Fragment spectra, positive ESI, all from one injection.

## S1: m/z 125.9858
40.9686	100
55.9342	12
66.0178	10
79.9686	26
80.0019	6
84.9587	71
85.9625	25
Reads as inorganic or metal-containing ion. Confidence 0.80. Elutes at 0.8 min.

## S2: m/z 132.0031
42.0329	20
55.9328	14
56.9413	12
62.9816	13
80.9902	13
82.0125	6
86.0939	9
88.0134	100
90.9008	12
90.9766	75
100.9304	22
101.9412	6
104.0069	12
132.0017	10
Reads as salt cluster ion (C3H4NO2Na2+). A better scan would help confirm this. Confidence 0.95. Elutes at 0.4 min.

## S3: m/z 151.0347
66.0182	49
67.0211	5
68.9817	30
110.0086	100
Ion formula probably C3H7N2O5+. Another ion of the same compound would help confirm this. Confidence 0.73. Elutes at 0.4 min.
Peak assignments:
- 110.0086: CH4NO5+ loss of C2H3N

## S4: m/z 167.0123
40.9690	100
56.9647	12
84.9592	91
Reads as inorganic or metal-containing ion. Confidence 0.80. Elutes at 0.4 min.

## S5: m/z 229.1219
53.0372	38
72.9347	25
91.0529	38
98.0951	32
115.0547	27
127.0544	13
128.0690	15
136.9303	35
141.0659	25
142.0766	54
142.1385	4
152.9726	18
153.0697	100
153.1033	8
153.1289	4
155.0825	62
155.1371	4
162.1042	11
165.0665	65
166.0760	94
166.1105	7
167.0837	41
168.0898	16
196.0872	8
The ion is C15H17O2+. Much of the strong signal is not assigned to this ion. Elutes at 1.0 min.

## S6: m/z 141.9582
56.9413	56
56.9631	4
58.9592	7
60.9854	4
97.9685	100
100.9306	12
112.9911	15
Reads as inorganic or metal-containing ion. Confidence 0.80. Elutes at 0.2 min.

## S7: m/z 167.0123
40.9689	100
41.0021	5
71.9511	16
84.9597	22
Reads as inorganic or metal-containing ion. Confidence 0.80. Elutes at 1.0 min.

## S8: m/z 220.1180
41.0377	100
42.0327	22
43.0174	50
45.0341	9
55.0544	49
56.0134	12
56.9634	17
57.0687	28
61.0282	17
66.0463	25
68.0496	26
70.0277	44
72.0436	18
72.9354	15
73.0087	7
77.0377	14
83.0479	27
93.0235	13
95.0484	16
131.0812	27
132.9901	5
Likely pantothenic acid, CC(C)(CO)C(O)C(=O)NCCC(=O)O (C9H17NO5, [M+H]+). Confidence 0.77. Elutes at 0.6 min.
Peak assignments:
- 95.0484: C6H7O+
- 83.0479: C5H7O+
- 77.0377: C6H5+
- 72.0436: C3H6NO+
- 70.0277: C3H4NO+
- 68.0496: C4H6N+
- 61.0282: C2H5O2+
- 57.0687: C4H9+
- 56.0134: C2H2NO+
- 55.0544: C4H7+
- 45.0341: C2H5O+
- 43.0174: C2H3O+
- 42.0327: C2H4N+
- 41.0377: C3H5+
Ranked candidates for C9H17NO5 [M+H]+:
- 77% pantothenic acid, CC(C)(CO)C(O)C(=O)NCCC(=O)O
- 6% 2-methoxy-4-nitroso-6-propyloxane-3,5-diol, CCCC1OC(OC)C(O)C(N=O)C1O
- 17% none of these

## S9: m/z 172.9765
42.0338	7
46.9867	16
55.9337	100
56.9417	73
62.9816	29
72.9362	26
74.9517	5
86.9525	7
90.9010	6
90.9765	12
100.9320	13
Reads as inorganic or metal-containing ion. Confidence 0.80. Elutes at 0.2 min.

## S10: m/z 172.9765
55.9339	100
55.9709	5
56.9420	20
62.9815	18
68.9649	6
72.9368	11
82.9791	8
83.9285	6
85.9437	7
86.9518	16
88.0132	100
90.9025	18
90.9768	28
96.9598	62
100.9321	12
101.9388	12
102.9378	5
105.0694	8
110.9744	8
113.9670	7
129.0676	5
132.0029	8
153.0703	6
Reads as inorganic or metal-containing ion. Confidence 0.80. Elutes at 1.0 min.

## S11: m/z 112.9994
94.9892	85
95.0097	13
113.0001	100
Likely Methyl dihydrogen phosphate, COP(=O)(O)O (CH5O4P, [M+H]+). Class: Organic phosphoric acids and derivatives. Confidence 0.79. Elutes at 0.5 min.
Peak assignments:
- 113.0001: precursor
- 94.9892: CH4O3P+ loss of H2O
Ranked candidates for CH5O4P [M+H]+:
- 79% Methyl dihydrogen phosphate, COP(=O)(O)O
- 21% none of these

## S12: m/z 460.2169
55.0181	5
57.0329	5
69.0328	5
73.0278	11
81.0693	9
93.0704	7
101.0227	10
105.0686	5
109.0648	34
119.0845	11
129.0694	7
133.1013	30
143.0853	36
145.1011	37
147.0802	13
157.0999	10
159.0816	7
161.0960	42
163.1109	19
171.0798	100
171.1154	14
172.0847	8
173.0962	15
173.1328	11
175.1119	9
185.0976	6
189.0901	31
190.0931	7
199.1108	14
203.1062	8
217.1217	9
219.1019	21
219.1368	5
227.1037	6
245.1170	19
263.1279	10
Ion C21H34NO10+, likely [M+NH4]+ of C21H30O10; structure open. Confidence 0.86. Elutes at 0.9 min.
Peak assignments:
- 263.1279: C15H19O4+
- 245.1170: C15H17O3+
- 219.1368: C14H19O2+
- 219.1019: C13H15O3+
- 217.1217: C14H17O2+
- 203.1062: C13H15O2+
- 199.1108: C14H15O+
- 189.0901: C12H13O2+
- 175.1119: C12H15O+
- 173.1328: C13H17+
- 173.0962: C12H13O+
- 171.1154: C13H15+
- 171.0798: C12H11O+
- 163.1109: C11H15O+
- 161.0960: C11H13O+
- 157.0999: C12H13+
- 147.0802: C10H11O+
- 145.1011: C11H13+
- 143.0853: C11H11+
- 133.1013: C10H13+
- 129.0694: C10H9+
- 119.0845: C9H11+
- 109.0648: C7H9O+
- 105.0686: C8H9+
- 101.0227: C4H5O3+
- 93.0704: C7H9+
- 81.0693: C6H9+
- 73.0278: C3H5O2+
- 69.0328: C4H5O+
- 57.0329: C3H5O+
- 55.0181: C3H3O+

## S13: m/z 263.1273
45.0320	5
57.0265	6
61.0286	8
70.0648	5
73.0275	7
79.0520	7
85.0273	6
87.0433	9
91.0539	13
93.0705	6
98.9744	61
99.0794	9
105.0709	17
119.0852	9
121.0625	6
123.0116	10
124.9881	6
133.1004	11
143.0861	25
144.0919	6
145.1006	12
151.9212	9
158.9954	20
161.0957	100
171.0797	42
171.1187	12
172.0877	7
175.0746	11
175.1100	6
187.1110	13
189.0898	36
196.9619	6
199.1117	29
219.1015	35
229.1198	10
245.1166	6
Ion C15H19O4+, likely [M+H]+ of C15H18O4; structure open. Confidence 0.89. Elutes at 0.9 min.
Peak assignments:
- 245.1166: C15H17O3+ loss of H2O
- 219.1015: C13H15O3+ loss of C2H4O
- 199.1117: C14H15O+ loss of CH2O2 + H2O
- 189.0898: C12H13O2+ loss of C3H6O2
- 187.1110: C13H15O+ loss of C2H4O3
- 175.1100: C12H15O+ loss of C3H4O3
- 175.0746: C11H11O2+ loss of C4H8O2
- 171.0797: C12H11O+ loss of C3H8O3
- 161.0957: C11H13O+
- 145.1006: C11H13+
- 143.0861: C11H11+
- 133.1004: C10H13+
- 119.0852: C9H11+
- 99.0794: C6H11O+
- 93.0705: C7H9+
- 91.0539: C7H7+
- 87.0433: C4H7O2+
- 85.0273: C4H5O2+
- 73.0275: C3H5O2+
- 61.0286: C2H5O2+

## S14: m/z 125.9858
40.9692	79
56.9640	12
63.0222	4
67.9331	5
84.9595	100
Reads as inorganic or metal-containing ion. Confidence 0.80. Elutes at 0.0 min.

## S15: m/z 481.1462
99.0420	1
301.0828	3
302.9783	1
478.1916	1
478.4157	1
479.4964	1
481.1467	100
The ion is C21H30KO10+. Another ion of the same compound would help confirm this. Elutes at 0.8 min.

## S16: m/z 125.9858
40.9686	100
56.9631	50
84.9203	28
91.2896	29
Reads as inorganic or metal-containing ion. A better scan would help confirm this. Confidence 0.68. Elutes at 0.8 min.

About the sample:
Sample origin: Thapsia garganica
Preparation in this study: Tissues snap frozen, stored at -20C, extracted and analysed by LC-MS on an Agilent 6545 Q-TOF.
Title: Thapsia Chemical Defense
